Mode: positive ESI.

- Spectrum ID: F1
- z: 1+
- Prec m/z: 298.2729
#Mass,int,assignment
81.070,0.343,C6H9+
83.086,0.268,C6H11+
93.070,0.092,C7H9+
95.085,0.429,C7H11+
97.101,0.253,C7H13+
107.085,0.093,C8H11+
109.101,0.238,C8H13+
111.117,0.093,C8H15+
121.101,0.160,C9H13+
123.117,0.140,C9H15+
135.117,0.145,C10H15+
149.132,0.095,C11H17+
245.226,0.151,C18H29+ loss of 2 H2O + NH3
263.235,0.150,
280.233,0.103,
280.263,0.143,C18H34NO+ loss of H2O
281.247,0.478,C18H33O2+ loss of NH3
298.274,1.000,precursor
Interpretation: Tentatively the lipid NAE 16:1 (C18H35NO2, [M+H]+). Elutes at 325 s.

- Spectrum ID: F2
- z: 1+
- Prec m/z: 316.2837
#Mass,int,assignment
81.070,0.508,C6H9+
83.086,0.880,C6H11+
95.085,0.514,C7H11+
97.101,1.000,C7H13+
109.101,0.406,C8H13+
111.117,0.536,C8H15+
119.085,0.226,C9H11+
121.101,0.234,C9H13+
123.117,0.288,C9H15+
133.101,0.458,C10H13+
135.117,0.246,C10H15+
147.117,0.352,C11H15+
149.132,0.263,C11H17+
161.132,0.299,C12H17+
165.127,0.234,C11H17O+
175.148,0.228,
245.226,0.715,C18H29+ loss of H9NO3
263.236,0.675,C18H31O+ loss of 2 H2O + NH3
Interpretation: Tentatively FA 18:1+1O, CCCCCCCCC1OC1CCCCCCCC(=O)O (C18H34O3, [M+NH4]+). Elutes at 317 s.
Chance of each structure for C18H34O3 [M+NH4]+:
FA 18:1+1O, CCCCCCCCC1OC1CCCCCCCC(=O)O, p=50%
not listed, p=50%

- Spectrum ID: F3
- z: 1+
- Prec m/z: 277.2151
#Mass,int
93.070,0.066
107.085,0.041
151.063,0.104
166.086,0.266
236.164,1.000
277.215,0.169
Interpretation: The ion is C18H29O2+. Some main peaks are unassigned, so the spectrum may be mixed. Elutes at 323 s.

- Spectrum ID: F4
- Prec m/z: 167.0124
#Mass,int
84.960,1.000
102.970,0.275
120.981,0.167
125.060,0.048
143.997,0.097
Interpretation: Reads as inorganic or metal-containing ion. Elutes at 316 s.

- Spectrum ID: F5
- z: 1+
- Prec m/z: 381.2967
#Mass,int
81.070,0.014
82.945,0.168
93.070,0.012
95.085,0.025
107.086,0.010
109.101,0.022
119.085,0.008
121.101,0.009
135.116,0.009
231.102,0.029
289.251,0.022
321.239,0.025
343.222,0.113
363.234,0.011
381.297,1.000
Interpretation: Small ions: 135.116 C10H15+, 121.101 C9H13+, 109.101 C8H13+, 107.086 C8H11+, 95.085 C7H11+, 93.070 C7H9+, 81.070 C6H9+. Elutes at 317 s.

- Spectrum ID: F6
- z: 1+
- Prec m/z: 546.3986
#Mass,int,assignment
85.101,0.231,C6H13+
87.044,0.120,C4H7O2+
89.060,1.000,
121.065,0.372,C8H9O+
133.086,0.753,
147.080,0.114,C10H11O+
149.096,0.045,C10H13O+
165.091,0.271,C10H13O2+
177.112,0.204,
209.117,0.139,C12H17O3+
247.205,0.290,C17H27O+
291.231,0.401,C19H31O2+
315.179,0.043,C16H27O6+
335.257,0.094,
403.232,0.232,C20H35O8+
529.372,0.258,C29H53O8+ loss of NH3
Interpretation: Tentatively CCCCCCCCCc1ccc(OCCOCCOCCOCCOCCOCCOCCO)cc1 or a related isomer (C29H52O8, [M+NH4]+). Elutes at 336 s.
Chance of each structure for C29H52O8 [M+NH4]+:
CCCCCCCCCc1ccc(OCCOCCOCCOCCOCCOCCOCCO)cc1, p=22%
CCCCCCC(C)(C)c1ccc(OCCOCCOCCOCCOCCOCCOCCO)cc1, p=18%
not listed, p=60%

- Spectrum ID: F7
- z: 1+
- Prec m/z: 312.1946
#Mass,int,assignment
147.080,0.030,C10H11O+
164.107,0.387,C10H14NO+
240.102,0.026,C15H14NO2+ loss of C5H12
254.115,0.022,
268.132,0.081,C17H18NO2+ loss of C3H8
269.140,0.193,C17H19NO2+•
270.148,0.055,C17H20NO2+ loss of C3H6
271.157,0.023,
284.163,0.058,C18H22NO2+ loss of C2H4
296.163,0.034,C19H22NO2+ loss of CH4
297.172,0.081,C19H23NO2+•
312.195,1.000,precursor
Interpretation: Tentatively CC1=CC(=O)C(C(C)C)=CC1=Nc1cc(C(C)C)c(O)cc1C or a related isomer (C20H25NO2, [M+H]+). Elutes at 330 s.
Chance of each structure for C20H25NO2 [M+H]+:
CC1=CC(=O)C(C(C)C)=CC1=Nc1cc(C(C)C)c(O)cc1C, p=41%
not listed, p=59%

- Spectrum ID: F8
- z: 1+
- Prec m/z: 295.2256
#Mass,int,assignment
79.054,0.176,C6H7+
81.034,0.154,C5H5O+
81.070,0.234,C6H9+
93.070,0.302,C7H9+
95.049,0.252,C6H7O+
95.085,0.144,C7H11+
105.070,0.147,C8H9+
107.085,0.251,C8H11+
121.101,0.128,C9H13+
125.096,0.109,C8H13O+
133.101,0.170,C10H13+
135.117,0.128,C10H15+
147.117,0.164,C11H15+
149.132,0.127,C11H17+
151.112,0.413,C10H15O+
161.132,0.229,C12H17+
241.195,0.120,C18H25+ loss of 3 H2O
277.216,1.000,C18H29O2+ loss of H2O
Interpretation: Tentatively the lipid FA 18:3;O (C18H30O3, [M+H]+). Elutes at 323 s.

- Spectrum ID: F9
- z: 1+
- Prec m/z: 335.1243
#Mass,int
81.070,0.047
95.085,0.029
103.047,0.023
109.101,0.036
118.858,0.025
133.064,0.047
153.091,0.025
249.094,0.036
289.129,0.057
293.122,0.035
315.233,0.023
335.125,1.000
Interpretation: Best ion formula, uncertain: C19H20NaO4+. A better scan would help confirm this. Elutes at 327 s.

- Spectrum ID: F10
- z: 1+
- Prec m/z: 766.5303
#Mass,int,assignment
85.101,0.197,C6H13+
87.044,0.287,C4H7O2+
89.060,1.000,C4H9O2+
121.065,0.151,C8H9O+
131.070,0.092,C6H11O3+
133.086,0.711,C6H13O3+
135.080,0.069,C9H11O+
147.080,0.101,C10H11O+
149.096,0.064,C10H13O+
165.090,0.077,C10H13O2+
175.096,0.042,C8H15O4+
177.112,0.169,C8H17O4+
247.205,0.234,C17H27O+
291.231,0.312,C19H31O2+
335.258,0.065,C21H35O3+
385.177,0.045,
495.152,0.042,
766.529,0.057,precursor
Interpretation: Tentatively CCCCCCCCCc1ccc(OCCOCCOCCOCCOCCOCCOCCOCCOCCOCCOCCOCCO)cc1 or a related isomer (C39H72O13, [M+NH4]+). Elutes at 331 s.
Chance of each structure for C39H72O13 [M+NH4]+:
CCCCCCCCCc1ccc(OCCOCCOCCOCCOCCOCCOCCOCCOCCOCCOCCOCCO)cc1, p=33%
CCCCCCC(C)(C)c1ccc(OCCOCCOCCOCCOCCOCCOCCOCCOCCOCCOCCOCCO)cc1, p=4%
not listed, p=63%

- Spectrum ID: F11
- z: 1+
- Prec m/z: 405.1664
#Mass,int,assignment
83.049,0.275,C5H7O+
133.065,1.000,C9H9O+
233.117,0.443,C14H17O3+
405.167,0.559,precursor
Interpretation: Best ion formula, uncertain: C23H26NaO5+. A better scan would help confirm this. Elutes at 336 s.
Chance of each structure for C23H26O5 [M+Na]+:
COc1ccc(C2CC(=O)c3c(OC)cc(OC)c(CC=C(C)C)c3O2)cc1, p=13%
not listed, p=87%

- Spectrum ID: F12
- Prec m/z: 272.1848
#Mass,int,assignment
81.070,0.071,C6H9+
83.086,1.000,C6H11+
85.101,0.072,C6H13+
87.044,0.556,C4H7O2+
95.086,0.122,C7H11+
109.101,0.067,C8H13+
123.117,0.071,C9H15+
169.122,0.173,C10H17O2+
254.248,0.153,
255.159,0.089,C14H23O4+ loss of NH3
255.232,0.382,
Interpretation: Tentatively 6-(2-methylprop-2-enoyloxy)hexyl 2-methylprop-2-enoate, C=C(C)C(=O)OCCCCCCOC(=O)C(=C)C (C14H22O4, [M+NH4]+). Elutes at 314 s.
Chance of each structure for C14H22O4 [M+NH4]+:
6-(2-methylprop-2-enoyloxy)hexyl 2-methylprop-2-enoate, C=C(C)C(=O)OCCCCCCOC(=O)C(=C)C, p=63%
6-but-2-enoyloxyhexyl but-2-enoate, CC=CC(=O)OCCCCCCOC(=O)C=CC, p=5%
not listed, p=32%

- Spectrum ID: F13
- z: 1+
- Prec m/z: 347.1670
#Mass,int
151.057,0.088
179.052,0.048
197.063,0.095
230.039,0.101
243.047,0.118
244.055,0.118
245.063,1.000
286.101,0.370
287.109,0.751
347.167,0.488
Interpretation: Ranked ion formulas (unconfirmed): C20H27O3S+ 0.33. Elutes at 331 s.

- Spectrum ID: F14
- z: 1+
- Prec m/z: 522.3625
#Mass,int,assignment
85.028,0.150,C4H5O2+
95.086,0.051,C7H11+
97.065,0.073,C6H9O+
107.085,0.052,C8H11+
129.054,0.067,C6H9O3+
135.117,0.364,C10H15+
153.127,1.000,C10H17O+
171.138,0.956,C10H19O2+
189.148,0.135,C10H21O3+
341.268,0.051,C20H37O4+
386.182,0.262,
Interpretation: [M+NH4]+ of C26H48O9; probably Rha-C10-C10, CCCCCCCC(CC(=O)O)OC(=O)CC(CCCCCCC)OC1OC(C)C(O)C(O)C1O or a near isomer. Elutes at 331 s.
Chance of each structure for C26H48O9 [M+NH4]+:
Rha-C10-C10, CCCCCCCC(CC(=O)O)OC(=O)CC(CCCCCCC)OC1OC(C)C(O)C(O)C1O, p=76%
not listed, p=24%

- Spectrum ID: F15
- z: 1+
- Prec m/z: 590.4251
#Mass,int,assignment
85.101,0.170,C6H13+
87.044,0.159,C4H7O2+
89.060,1.000,
121.065,0.297,C8H9O+
133.086,0.748,
135.080,0.072,C9H11O+
147.080,0.112,C10H11O+
149.096,0.115,C10H13O+
165.091,0.188,C10H13O2+
177.112,0.202,
209.117,0.066,C12H17O3+
247.205,0.246,C17H27O+
291.231,0.442,C19H31O2+
335.257,0.096,
386.181,0.254,
447.261,0.091,
573.398,0.212,C31H57O9+ loss of NH3
590.427,0.053,precursor
Interpretation: Tentatively CCCCCCCCCc1ccc(OCCOCCOCCOCCOCCOCCOCCOCCO)cc1 or a related isomer (C31H56O9, [M+NH4]+). Elutes at 336 s.
Chance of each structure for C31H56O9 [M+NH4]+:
CCCCCCCCCc1ccc(OCCOCCOCCOCCOCCOCCOCCOCCO)cc1, p=30%
CCCCCCC(C)(C)c1ccc(OCCOCCOCCOCCOCCOCCOCCOCCO)cc1, p=20%
not listed, p=50%

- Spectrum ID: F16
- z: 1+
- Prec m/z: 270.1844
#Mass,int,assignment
172.112,0.055,C12H14N+ loss of C6H10O
212.143,0.102,C15H18N+ loss of C3H6O
214.159,1.000,C15H20N+ loss of C3H4O
270.185,0.316,precursor
Interpretation: Ion C18H24NO+, likely [M+H]+ of C18H23NO; structure open. Likely class: Indoles and derivatives. Elutes at 333 s.

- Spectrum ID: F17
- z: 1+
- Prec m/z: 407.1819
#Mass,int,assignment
133.065,1.000,C9H9O+
142.938,0.048,
235.133,0.083,C14H19O3+
339.157,0.119,C19H24NaO4+ loss of C4H4O
339.192,0.044,
407.182,0.680,precursor
Interpretation: Ion C23H28NaO5+, likely [M+Na]+ of C23H28O5; structure open. Another ion of the same compound would help confirm this. Elutes at 314 s.

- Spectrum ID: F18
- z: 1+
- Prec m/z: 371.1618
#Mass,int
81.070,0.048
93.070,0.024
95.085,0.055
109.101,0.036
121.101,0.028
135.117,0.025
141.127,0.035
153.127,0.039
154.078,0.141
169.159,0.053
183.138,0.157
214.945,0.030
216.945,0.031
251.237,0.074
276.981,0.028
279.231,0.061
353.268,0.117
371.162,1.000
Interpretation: Small ions: 169.159 C11H21O+, 153.127 C10H17O+, 135.117 C10H15+, 121.101 C9H13+, 109.101 C8H13+, 95.085 C7H11+, 93.070 C7H9+, 81.070 C6H9+. Elutes at 312 s.

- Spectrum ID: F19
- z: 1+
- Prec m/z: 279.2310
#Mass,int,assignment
79.054,0.163,C6H7+
81.070,0.459,C6H9+
83.086,0.258,C6H11+
93.070,0.347,C7H9+
95.085,0.441,C7H11+
97.065,0.095,C6H9O+
107.085,0.290,C8H11+
109.101,0.299,C8H13+
121.101,0.318,C9H13+
123.117,0.113,C9H15+
135.117,0.320,C10H15+
149.023,1.000,
149.132,0.101,C11H17+
153.127,0.541,C10H17O+
233.226,0.108,C17H29+ loss of CH2O2
243.210,0.120,C18H27+ loss of 2 H2O
261.221,0.186,C18H29O+ loss of H2O
279.231,0.412,precursor
Interpretation: The ion is C18H31O2+. Elutes at 334 s.

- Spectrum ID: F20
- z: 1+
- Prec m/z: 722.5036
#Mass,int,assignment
85.101,0.193,C6H13+
87.044,0.275,C4H7O2+
89.060,1.000,C4H9O2+
121.065,0.147,C8H9O+
131.070,0.082,C6H11O3+
133.086,0.784,C6H13O3+
147.080,0.106,C10H11O+
149.096,0.057,C10H13O+
163.112,0.056,C11H15O+
165.091,0.097,C10H13O2+
175.096,0.058,C8H15O4+
177.112,0.190,C8H17O4+
193.122,0.050,C12H17O2+
247.205,0.277,C17H27O+
291.231,0.356,C19H31O2+
335.258,0.059,C21H35O3+
705.479,0.068,C37H69O12+ loss of NH3
722.507,0.090,precursor
Interpretation: Tentatively CCCCCCCCCc1ccc(OCCOCCOCCOCCOCCOCCOCCOCCOCCOCCOCCO)cc1 or a related isomer (C37H68O12, [M+NH4]+). Elutes at 332 s.
Chance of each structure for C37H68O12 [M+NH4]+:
CCCCCCCCCc1ccc(OCCOCCOCCOCCOCCOCCOCCOCCOCCOCCOCCO)cc1, p=37%
CCCCCCC(C)(C)c1ccc(OCCOCCOCCOCCOCCOCCOCCOCCOCCOCCOCCO)cc1, p=11%
CCC(C)CCC(CC)c1ccc(OCCOCCOCCOCCOCCOCCOCCOCCOCCOCCOCCO)cc1, p=6%
not listed, p=46%

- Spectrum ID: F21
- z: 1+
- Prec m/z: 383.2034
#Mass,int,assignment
81.070,0.172,C6H9+
83.049,0.036,C5H7O+
93.070,0.035,C7H9+
95.085,0.165,C7H11+
109.101,0.112,C8H13+
115.086,0.085,
116.107,0.073,
118.086,0.040,
119.085,0.040,C9H11+
121.101,0.108,C9H13+
123.117,0.046,C9H15+
133.065,0.411,C9H9O+
161.133,0.044,C12H17+
233.117,0.036,
273.257,0.118,
291.267,0.096,
327.141,0.072,C14H24NaO7+ loss of C4H8
383.204,1.000,precursor
Interpretation: [M+Na]+ of C18H32O7; probably Tributyl citrate, CCCCOC(=O)CC(O)(CC(=O)OCCCC)C(=O)OCCCC or a near isomer. Likely class: Carboxylic acids and derivatives. Another ion of the same compound would help confirm this. Elutes at 331 s.

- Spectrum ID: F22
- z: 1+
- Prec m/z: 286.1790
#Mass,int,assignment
95.086,0.099,C7H11+
104.070,0.155,C4H10NO2+
106.065,0.086,C7H8N+
109.101,0.095,C8H13+
123.080,0.157,C8H11O+
137.096,0.348,C9H13O+
150.091,0.074,C9H12NO+
212.143,0.125,C15H18N+ loss of C3H6O2
216.138,0.886,C14H18NO+ loss of C4H6O
230.154,1.000,C15H20NO+ loss of C3H4O
268.263,0.181,
269.247,0.086,
286.182,0.161,precursor
Interpretation: Best ion formula, uncertain: C18H24NO2+. Elutes at 336 s.

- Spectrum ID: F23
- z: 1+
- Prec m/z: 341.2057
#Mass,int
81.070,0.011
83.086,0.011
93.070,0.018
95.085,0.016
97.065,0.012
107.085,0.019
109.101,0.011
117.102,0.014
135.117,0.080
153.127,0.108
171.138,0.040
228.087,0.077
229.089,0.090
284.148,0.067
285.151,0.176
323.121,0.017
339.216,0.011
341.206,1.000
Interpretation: Small ions: 171.138 C10H19O2+, 153.127 C10H17O+, 135.117 C10H15+, 117.102 C5H13N2O+, 109.101 C8H13+, 107.085 C8H11+, 97.065 C6H9O+, 95.085 C7H11+, 93.070 C7H9+, 83.086 C6H11+, 81.070 C6H9+. Elutes at 328 s.

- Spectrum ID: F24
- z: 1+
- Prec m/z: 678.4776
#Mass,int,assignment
85.101,0.214,C6H13+
87.044,0.223,C4H7O2+
89.060,1.000,C4H9O2+
121.065,0.186,C8H9O+
131.070,0.096,C6H11O3+
133.086,0.720,C6H13O3+
135.080,0.057,C9H11O+
147.080,0.132,C10H11O+
149.096,0.075,C10H13O+
165.090,0.089,C10H13O2+
175.096,0.041,C8H15O4+
177.112,0.201,C8H17O4+
209.117,0.042,C12H17O3+
247.205,0.212,C17H27O+
291.231,0.344,C19H31O2+
335.256,0.071,
661.452,0.075,C35H65O11+ loss of NH3
678.478,0.076,precursor
Interpretation: Tentatively CCCCCCCCCc1ccc(OCCOCCOCCOCCOCCOCCOCCOCCOCCOCCO)cc1 or a related isomer (C35H64O11, [M+NH4]+). Likely class: Phenol ethers. Elutes at 334 s.
Chance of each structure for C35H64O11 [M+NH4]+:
CCCCCCCCCc1ccc(OCCOCCOCCOCCOCCOCCOCCOCCOCCOCCO)cc1, p=18%
CCCCCCC(C)(C)c1ccc(OCCOCCOCCOCCOCCOCCOCCOCCOCCOCCO)cc1, p=14%
CC(C)CC(C)CC(C)c1ccc(OCCOCCOCCOCCOCCOCCOCCOCCOCCOCCO)cc1, p=6%
not listed, p=62%

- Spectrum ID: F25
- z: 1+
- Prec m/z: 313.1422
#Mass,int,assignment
91.054,1.000,C7H7+
149.023,0.470,C8H5O3+
Interpretation: [M+H]+ of C19H20O4; probably Benzyl butyl phthalate, CCCCOC(=O)c1ccccc1C(=O)OCc1ccccc1 or a near isomer. Likely class: Benzene and substituted derivatives. Elutes at 326 s.
Chance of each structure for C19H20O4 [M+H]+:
Benzyl butyl phthalate, CCCCOC(=O)c1ccccc1C(=O)OCc1ccccc1, p=86%
not listed, p=14%

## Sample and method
Source: Homo sapiens
Acquired on: Q Exactive
Study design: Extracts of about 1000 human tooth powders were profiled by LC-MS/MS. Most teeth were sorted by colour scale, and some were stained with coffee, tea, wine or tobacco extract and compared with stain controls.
Material: tooth powder
Extract: methanol-water (1:1)
Method: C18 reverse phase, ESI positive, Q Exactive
Clinical group: no disease reported
Title: phase2 1000 teeth
Keywords: Teeth, Stains
Accession: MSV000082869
